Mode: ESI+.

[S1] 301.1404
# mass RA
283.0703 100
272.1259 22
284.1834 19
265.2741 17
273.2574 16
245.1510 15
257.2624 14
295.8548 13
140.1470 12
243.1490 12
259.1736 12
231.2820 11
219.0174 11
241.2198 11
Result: Best ion formula, uncertain: C16H22NaO4+. Another ion of the same compound would help confirm this. Some main peaks are unassigned, so the spectrum may be mixed. Retention 0.9 min.

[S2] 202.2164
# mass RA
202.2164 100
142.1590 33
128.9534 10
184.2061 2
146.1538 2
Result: Ion C12H28NO+, likely [M+H]+ of C12H27NO; structure open. Retention 2.0 min.
Assigned peaks: 142.1590: C9H20N+ (C3H8O lost); 146.1538: C8H20NO+ (C4H8 lost); 184.2061: C12H26N+ (H2O lost); 202.2164: C12H28NO+ (precursor)

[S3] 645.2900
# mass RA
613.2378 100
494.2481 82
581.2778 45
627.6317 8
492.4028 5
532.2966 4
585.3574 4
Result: Composition C35H41N4O8+; not identified further. A better scan would help confirm this. Retention 2.5 min.

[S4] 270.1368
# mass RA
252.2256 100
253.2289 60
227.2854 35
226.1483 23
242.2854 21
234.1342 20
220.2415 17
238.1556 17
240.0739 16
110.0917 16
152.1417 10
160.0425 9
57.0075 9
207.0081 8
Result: Losses from the precursor: CO2 to 226.1483. Retention 3.0 min.

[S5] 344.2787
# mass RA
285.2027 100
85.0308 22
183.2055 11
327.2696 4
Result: Composition C19H38NO4+; not identified further. Some main peaks are unassigned, so the spectrum may be mixed. Retention 4.5 min.

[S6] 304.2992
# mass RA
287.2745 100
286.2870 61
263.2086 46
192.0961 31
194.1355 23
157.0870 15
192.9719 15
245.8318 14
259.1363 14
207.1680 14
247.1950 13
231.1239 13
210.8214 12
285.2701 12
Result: Best ion formula, uncertain: C21H38N+. Retention 6.1 min.

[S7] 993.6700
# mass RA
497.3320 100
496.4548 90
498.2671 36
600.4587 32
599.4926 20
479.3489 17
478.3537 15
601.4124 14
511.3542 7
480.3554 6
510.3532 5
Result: Best ion formula, uncertain: C48H101N2O14P2+. What was isolated is the M+2 isotope of that ion. Retention 7.5 min.

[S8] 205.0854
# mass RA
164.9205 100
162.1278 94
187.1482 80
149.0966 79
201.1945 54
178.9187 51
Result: Best ion formula, uncertain: C12H13O3+. A better scan would help confirm this. Retention 8.1 min.

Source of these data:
Species: Homo sapiens
Acquired on: LTQ Velos ETD
Preparation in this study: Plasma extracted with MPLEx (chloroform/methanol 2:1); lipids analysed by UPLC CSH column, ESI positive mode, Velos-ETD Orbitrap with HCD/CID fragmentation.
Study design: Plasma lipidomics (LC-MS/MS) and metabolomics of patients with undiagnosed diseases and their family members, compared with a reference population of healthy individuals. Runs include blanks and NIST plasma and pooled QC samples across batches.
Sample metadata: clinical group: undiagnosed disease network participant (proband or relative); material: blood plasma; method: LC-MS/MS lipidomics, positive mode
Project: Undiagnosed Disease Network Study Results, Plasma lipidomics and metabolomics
